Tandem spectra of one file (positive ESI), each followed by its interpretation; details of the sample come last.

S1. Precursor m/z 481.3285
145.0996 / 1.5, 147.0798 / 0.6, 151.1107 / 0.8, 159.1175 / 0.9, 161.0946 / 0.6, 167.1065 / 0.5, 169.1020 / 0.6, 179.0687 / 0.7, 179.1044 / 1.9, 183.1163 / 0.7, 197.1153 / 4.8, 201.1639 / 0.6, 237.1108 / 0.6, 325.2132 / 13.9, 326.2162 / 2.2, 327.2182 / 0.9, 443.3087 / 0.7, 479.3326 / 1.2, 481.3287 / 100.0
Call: C29H46NaO4+; most likely C29H46O4 as [M+Na]+. No structure assigned. Likely class: Fatty Acyls. This ion alone may not settle the call. Estimated probability 0.87. RT = 5.5 min.
Peak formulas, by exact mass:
- 481.3287 precursor
- 325.2132 C20H30NaO2+
- 237.1108 C13H17O4+
- 201.1639 C15H21+
- 197.1153 C9H18NaO3+
- 183.1163 C14H15+
- 179.1044 C9H16NaO2+
- 151.1107 C10H15O+
- 147.0798 C10H11O+

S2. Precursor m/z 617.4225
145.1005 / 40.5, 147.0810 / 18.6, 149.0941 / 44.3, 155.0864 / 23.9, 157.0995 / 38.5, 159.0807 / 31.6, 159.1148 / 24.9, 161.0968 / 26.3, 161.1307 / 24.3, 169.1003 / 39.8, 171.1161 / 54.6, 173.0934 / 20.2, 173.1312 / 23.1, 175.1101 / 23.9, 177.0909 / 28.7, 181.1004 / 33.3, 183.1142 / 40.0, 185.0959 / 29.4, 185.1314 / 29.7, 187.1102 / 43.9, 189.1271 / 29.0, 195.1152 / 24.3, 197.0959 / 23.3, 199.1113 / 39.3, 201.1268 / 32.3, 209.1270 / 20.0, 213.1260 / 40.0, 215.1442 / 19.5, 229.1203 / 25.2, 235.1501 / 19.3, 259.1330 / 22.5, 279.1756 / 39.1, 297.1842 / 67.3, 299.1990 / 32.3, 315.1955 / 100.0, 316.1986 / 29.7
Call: Low-mass fragments fit 171.1161 C13H15+. RT = 5.6 min

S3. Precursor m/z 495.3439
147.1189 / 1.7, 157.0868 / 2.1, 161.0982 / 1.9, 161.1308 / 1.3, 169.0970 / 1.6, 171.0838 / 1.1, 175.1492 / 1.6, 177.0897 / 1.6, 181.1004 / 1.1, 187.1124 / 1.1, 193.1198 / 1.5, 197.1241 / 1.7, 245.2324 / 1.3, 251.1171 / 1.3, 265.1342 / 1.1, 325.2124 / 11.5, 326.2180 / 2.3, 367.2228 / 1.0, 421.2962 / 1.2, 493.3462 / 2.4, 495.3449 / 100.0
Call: Ion formula probably C30H48NaO4+. RT = 5.7 min

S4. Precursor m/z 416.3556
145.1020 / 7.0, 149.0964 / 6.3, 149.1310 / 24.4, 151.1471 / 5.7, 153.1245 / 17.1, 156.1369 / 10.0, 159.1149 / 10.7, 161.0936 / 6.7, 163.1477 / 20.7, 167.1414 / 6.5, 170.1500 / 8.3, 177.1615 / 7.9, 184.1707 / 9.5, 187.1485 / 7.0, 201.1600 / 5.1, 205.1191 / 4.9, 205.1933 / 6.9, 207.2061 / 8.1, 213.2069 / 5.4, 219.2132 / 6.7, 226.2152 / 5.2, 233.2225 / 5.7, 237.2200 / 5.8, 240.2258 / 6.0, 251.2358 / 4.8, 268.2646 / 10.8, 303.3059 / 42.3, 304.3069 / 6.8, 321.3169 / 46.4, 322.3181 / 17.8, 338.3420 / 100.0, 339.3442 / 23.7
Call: Low-mass fragments fit 163.1477 C12H19+, 151.1471 C11H19+, 149.0964 C10H13O+. RT = 5.7 min

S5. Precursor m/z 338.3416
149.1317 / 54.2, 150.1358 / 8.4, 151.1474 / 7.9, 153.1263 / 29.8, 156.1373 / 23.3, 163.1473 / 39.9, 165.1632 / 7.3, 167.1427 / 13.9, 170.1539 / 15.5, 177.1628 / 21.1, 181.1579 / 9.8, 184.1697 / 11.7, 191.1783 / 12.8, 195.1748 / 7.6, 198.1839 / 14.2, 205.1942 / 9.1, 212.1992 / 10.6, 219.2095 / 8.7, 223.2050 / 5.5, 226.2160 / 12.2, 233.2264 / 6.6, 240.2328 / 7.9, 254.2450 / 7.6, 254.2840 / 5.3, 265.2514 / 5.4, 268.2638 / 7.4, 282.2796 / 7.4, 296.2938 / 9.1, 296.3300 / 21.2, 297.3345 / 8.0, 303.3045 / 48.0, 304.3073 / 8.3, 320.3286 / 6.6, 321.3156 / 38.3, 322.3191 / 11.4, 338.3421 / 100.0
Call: C22H44NO+; most likely C22H43NO as [M+H]+. No structure assigned. Estimated probability 0.98. RT = 5.8 min.
Peak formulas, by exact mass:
- 338.3421 precursor
- 321.3156 C22H41O+ loss of NH3
- 303.3045 C22H39+ loss of H2O + NH3
- 296.3300 C20H42N+ loss of C2H2O
- 296.2938 C19H38NO+ loss of C3H6
- 282.2796 C18H36NO+ loss of C4H8
- 268.2638 C17H34NO+ loss of C5H10
- 265.2514 C18H33O+ loss of C4H11N
- 254.2840 C17H36N+ loss of C5H8O
- 240.2328 C15H30NO+ loss of C7H14
- 226.2160 C14H28NO+
- 223.2050 C15H27O+
- 195.1748 C13H23O+
- 184.1697 C11H22NO+
- 181.1579 C12H21O+
- 177.1628 C13H21+
- 170.1539 C10H20NO+
- 167.1427 C11H19O+
- 165.1632 C12H21+
- 163.1473 C12H19+
- 156.1373 C9H18NO+
- 153.1263 C10H17O+
- 151.1474 C11H19+
- 149.1317 C11H17+

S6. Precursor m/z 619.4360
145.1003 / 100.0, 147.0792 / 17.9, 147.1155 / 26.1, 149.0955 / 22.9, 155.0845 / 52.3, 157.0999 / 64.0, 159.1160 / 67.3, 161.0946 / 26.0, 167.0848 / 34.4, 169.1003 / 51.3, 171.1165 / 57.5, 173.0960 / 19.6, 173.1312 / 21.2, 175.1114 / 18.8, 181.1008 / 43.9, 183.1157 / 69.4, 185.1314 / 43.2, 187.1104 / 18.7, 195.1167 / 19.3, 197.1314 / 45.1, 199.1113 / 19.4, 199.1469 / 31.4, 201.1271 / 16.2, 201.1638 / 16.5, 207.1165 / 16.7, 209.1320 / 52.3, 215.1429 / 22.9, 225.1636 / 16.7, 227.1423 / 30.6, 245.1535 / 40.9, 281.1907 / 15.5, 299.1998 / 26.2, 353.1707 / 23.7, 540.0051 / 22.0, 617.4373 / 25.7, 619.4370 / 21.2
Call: C40H59O5+; most likely C40H58O5 as [M+H]+. No structure assigned. Estimated probability 0.83. RT = 5.8 min.
Peak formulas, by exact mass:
- 619.4370 precursor
- 299.1998 C20H27O2+
- 281.1907 C20H25O+
- 245.1535 C16H21O2+
- 227.1423 C16H19O+
- 225.1636 C17H21+
- 215.1429 C15H19O+
- 209.1320 C16H17+
- 207.1165 C16H15+
- 201.1638 C15H21+
- 201.1271 C14H17O+
- 199.1469 C15H19+
- 199.1113 C14H15O+
- 197.1314 C15H17+
- 195.1167 C15H15+
- 187.1104 C13H15O+
- 185.1314 C14H17+
- 183.1157 C14H15+
- 181.1008 C14H13+
- 175.1114 C12H15O+
- 173.1312 C13H17+
- 173.0960 C12H13O+
- 171.1165 C13H15+
- 167.0848 C13H11+
- 159.1160 C12H15+
- 155.0845 C12H11+
- 149.0955 C10H13O+
- 147.0792 C10H11O+

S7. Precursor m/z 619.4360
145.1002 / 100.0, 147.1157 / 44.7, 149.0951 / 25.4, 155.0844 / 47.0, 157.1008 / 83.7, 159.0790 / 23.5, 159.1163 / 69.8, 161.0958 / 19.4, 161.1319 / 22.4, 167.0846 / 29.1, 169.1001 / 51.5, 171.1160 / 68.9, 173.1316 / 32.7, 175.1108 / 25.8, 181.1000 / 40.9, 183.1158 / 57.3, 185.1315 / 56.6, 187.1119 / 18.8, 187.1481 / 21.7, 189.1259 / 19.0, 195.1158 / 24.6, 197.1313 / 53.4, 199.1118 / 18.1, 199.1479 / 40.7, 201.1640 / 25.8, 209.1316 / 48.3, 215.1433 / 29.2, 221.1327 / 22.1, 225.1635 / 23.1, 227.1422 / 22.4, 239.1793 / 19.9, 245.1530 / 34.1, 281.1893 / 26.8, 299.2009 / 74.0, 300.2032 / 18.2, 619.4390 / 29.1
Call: C40H59O5+; most likely C40H58O5 as [M+H]+. No structure assigned. Likely class: Prenol lipids. Estimated probability 0.83. RT = 5.9 min.
Peak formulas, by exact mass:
- 619.4390 precursor
- 299.2009 C20H27O2+
- 281.1893 C20H25O+
- 245.1530 C16H21O2+
- 239.1793 C18H23+
- 227.1422 C16H19O+
- 225.1635 C17H21+
- 221.1327 C17H17+
- 215.1433 C15H19O+
- 209.1316 C16H17+
- 201.1640 C15H21+
- 199.1479 C15H19+
- 199.1118 C14H15O+
- 197.1313 C15H17+
- 195.1158 C15H15+
- 187.1481 C14H19+
- 187.1119 C13H15O+
- 185.1315 C14H17+
- 183.1158 C14H15+
- 181.1000 C14H13+
- 175.1108 C12H15O+
- 173.1316 C13H17+
- 171.1160 C13H15+
- 167.0846 C13H11+
- 161.1319 C12H17+
- 161.0958 C11H13O+
- 159.1163 C12H15+
- 155.0844 C12H11+
- 149.0951 C10H13O+
- 147.1157 C11H15+

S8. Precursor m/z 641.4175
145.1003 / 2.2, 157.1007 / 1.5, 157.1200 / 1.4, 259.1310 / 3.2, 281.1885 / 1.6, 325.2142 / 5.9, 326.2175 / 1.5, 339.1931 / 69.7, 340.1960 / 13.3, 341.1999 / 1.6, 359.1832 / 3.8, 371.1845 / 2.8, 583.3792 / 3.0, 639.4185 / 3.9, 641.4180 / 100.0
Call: C40H58NaO5+; most likely C40H58O5 as [M+Na]+. No structure assigned. This ion alone may not settle the call. Estimated probability 0.77. RT = 5.9 min.
Peak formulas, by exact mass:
- 641.4180 precursor
- 371.1845 C22H27O5+
- 339.1931 C20H28NaO3+
- 259.1310 C14H20NaO3+

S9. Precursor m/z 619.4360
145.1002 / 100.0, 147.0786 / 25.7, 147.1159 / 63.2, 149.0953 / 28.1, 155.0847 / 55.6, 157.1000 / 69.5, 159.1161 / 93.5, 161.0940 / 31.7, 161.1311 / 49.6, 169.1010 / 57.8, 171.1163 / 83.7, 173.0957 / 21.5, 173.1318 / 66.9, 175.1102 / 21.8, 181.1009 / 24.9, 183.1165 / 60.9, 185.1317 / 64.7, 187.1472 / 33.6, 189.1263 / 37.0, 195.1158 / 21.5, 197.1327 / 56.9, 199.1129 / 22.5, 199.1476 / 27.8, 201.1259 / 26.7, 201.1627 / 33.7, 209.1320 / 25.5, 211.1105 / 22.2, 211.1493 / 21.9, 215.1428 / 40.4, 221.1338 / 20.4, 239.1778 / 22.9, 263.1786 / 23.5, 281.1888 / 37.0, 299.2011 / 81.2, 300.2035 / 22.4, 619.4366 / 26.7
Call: C40H59O5+; most likely C40H58O5 as [M+H]+. No structure assigned. Likely class: Prenol lipids. Estimated probability 0.83. RT = 5.9 min.
Peak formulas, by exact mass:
- 619.4366 precursor
- 299.2011 C20H27O2+
- 281.1888 C20H25O+
- 263.1786 C20H23+
- 215.1428 C15H19O+
- 211.1105 C15H15O+
- 209.1320 C16H17+
- 201.1627 C15H21+
- 199.1476 C15H19+
- 197.1327 C15H17+
- 195.1158 C15H15+
- 189.1263 C13H17O+
- 187.1472 C14H19+
- 185.1317 C14H17+
- 183.1165 C14H15+
- 181.1009 C14H13+
- 173.1318 C13H17+
- 173.0957 C12H13O+
- 171.1163 C13H15+
- 159.1161 C12H15+
- 155.0847 C12H11+
- 149.0953 C10H13O+
- 147.1159 C11H15+

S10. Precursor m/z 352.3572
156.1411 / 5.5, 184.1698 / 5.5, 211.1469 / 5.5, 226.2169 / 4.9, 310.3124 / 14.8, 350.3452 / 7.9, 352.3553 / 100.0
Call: Ion formula probably C23H46NO+. This scan alone may not settle the call. RT = 6.0 min

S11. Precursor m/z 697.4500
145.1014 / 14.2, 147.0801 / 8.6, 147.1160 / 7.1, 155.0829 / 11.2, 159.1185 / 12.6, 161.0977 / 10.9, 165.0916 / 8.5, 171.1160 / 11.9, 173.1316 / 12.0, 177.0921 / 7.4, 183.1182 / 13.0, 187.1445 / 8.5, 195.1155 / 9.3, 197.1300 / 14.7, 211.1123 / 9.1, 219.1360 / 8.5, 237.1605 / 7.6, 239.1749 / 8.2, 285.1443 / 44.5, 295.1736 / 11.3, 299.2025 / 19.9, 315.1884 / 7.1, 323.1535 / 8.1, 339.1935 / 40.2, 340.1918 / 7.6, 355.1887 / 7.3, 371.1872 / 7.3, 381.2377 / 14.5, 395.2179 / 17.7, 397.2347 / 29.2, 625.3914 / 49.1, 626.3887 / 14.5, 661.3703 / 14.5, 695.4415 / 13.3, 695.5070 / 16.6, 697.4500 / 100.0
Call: Low-mass fragments fit 173.1316 C13H17+, 171.1160 C13H15+, 147.1160 C11H15+. RT = 6.0 min

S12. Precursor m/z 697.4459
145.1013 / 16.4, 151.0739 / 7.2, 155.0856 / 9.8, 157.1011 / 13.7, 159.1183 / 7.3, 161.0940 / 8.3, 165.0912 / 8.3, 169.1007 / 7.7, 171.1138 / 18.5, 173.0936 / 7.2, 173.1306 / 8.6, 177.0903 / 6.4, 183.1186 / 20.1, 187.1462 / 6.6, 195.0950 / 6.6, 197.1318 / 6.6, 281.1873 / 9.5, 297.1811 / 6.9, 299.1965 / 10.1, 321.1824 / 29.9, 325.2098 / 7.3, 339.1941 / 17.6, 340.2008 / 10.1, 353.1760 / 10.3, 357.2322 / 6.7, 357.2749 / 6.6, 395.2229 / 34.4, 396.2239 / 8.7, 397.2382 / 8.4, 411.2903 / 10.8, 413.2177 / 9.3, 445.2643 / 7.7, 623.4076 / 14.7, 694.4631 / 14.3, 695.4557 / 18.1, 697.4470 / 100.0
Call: Low-mass fragments fit 165.0912 C10H13O2+, 155.0856 C12H11+. RT = 6.2 min

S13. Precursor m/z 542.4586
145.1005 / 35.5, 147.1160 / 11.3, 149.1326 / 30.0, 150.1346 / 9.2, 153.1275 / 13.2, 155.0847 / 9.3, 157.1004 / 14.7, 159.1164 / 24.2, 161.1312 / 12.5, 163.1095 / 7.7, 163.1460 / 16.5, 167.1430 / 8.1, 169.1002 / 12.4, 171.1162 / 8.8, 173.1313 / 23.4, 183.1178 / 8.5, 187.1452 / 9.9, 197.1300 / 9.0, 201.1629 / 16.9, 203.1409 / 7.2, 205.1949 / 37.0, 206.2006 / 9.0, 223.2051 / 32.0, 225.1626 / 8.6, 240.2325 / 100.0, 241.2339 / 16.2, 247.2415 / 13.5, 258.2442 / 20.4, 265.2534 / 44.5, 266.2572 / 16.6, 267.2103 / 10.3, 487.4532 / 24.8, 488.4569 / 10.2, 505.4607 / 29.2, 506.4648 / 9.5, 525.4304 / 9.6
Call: Ion formula probably C35H60NO3+. Estimated probability 0.53. RT = 6.2 min.
Peak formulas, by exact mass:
- 525.4304 C35H57O3+ loss of NH3
- 267.2103 C20H27+
- 265.2534 C18H33O+
- 247.2415 C18H31+
- 240.2325 C15H30NO+
- 225.1626 C17H21+
- 223.2051 C15H27O+
- 205.1949 C15H25+
- 201.1629 C15H21+
- 173.1313 C13H17+
- 171.1162 C13H15+
- 167.1430 C11H19O+
- 161.1312 C12H17+
- 159.1164 C12H15+
- 155.0847 C12H11+
- 153.1275 C10H17O+
- 149.1326 C11H17+
- 147.1160 C11H15+

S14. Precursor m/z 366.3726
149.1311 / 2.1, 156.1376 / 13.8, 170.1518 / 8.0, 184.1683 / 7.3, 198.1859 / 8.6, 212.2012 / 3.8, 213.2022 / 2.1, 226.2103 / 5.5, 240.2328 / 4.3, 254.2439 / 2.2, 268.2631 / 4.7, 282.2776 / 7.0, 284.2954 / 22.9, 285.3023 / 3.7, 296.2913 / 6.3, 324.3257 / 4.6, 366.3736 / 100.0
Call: C24H48NO+; most likely C24H47NO as [M+H]+. No structure assigned. Likely class: Fatty Acyls. Estimated probability 0.93. RT = 6.3 min.
Peak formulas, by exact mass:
- 366.3736 precursor
- 324.3257 C21H42NO+ loss of C3H6
- 284.2954 C18H38NO+ loss of C6H10
- 282.2776 C18H36NO+ loss of C6H12
- 268.2631 C17H34NO+ loss of C7H14
- 240.2328 C15H30NO+
- 212.2012 C13H26NO+
- 198.1859 C12H24NO+
- 184.1683 C11H22NO+
- 156.1376 C9H18NO+
Ranked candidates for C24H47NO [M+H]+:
- amylamine-C19:1, CCCCCCCCC=CCCCCCCCCC(=O)NCCCCC, p=0.08
- not listed, p=0.92

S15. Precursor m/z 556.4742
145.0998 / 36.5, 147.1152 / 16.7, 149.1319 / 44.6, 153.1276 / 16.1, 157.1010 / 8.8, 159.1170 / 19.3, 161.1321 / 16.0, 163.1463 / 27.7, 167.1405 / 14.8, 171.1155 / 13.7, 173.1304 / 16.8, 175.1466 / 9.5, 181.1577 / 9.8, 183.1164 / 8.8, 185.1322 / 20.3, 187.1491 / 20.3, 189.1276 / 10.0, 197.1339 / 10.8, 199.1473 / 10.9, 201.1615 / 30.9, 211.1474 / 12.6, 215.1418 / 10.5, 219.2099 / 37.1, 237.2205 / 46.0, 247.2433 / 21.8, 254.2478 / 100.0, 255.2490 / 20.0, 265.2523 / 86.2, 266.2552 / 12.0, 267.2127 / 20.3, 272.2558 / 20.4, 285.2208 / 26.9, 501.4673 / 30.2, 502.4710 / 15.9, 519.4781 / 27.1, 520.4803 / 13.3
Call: Candidate ion formulas, none certain: C36H62NO3+ (score 0.52, explains 52%). Under C36H62NO3+: main product ions: 501.4673 C34H61O2+, 285.2208 C20H29O+, 265.2523 C18H33O+, 254.2478 C16H32NO+, 237.2205 C16H29O+, 219.2099 C16H27+, 215.1418 C15H19O+, 211.1474 C16H19+, 199.1473 C15H19+, 189.1276 C13H17O+, 185.1322 C14H17+, 183.1164 C14H15+, 181.1577 C12H21O+, 171.1155 C13H15+, 161.1321 C12H17+, 159.1170 C12H15+, 153.1276 C10H17O+, 149.1319 C11H17+. RT = 6.5 min

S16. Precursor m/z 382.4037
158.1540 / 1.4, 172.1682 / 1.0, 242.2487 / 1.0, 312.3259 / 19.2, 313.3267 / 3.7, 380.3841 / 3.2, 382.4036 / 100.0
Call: [M+H]+ of C25H51NO; probably amylamine-C20:0, CCCCCCCCCCCCCCCCCCCC(=O)NCCCCC or a near isomer. Likely class: Fatty Acyls. Estimated probability 0.84. RT = 6.7 min.
Peak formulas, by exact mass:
- 382.4036 precursor
- 312.3259 C20H42NO+ loss of C5H10
- 158.1540 C9H20NO+
Ranked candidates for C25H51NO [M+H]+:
- amylamine-C20:0, CCCCCCCCCCCCCCCCCCCC(=O)NCCCCC, p=0.23
- CCCCCCCCCCCCCCCCCCCC(=O)NCC(C)CC (in silico), p=0.05
- CCCCCCCCCCCCCCCCCCCC(=O)NCCC(C)C (in silico), p=0.03
- not listed, p=0.69

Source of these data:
Mass spectrometer: maXis
Study design: Synthetic mixtures of acyl esters were made by esterification with fatty acids of different chain lengths and analysed by LC-MS/MS to create reference MS/MS spectra. These spectra support reverse metabolomics searches of public data. No biological comparison is designed.
Run details: run type: standard; method: LC-MS/MS, maXis Q-ToF, positive mode; material: synthetic acyl ester mixture with fatty acid C20:5
Study: Synthetic mixtures of acyl esters
Tags: acyl esters, lipid
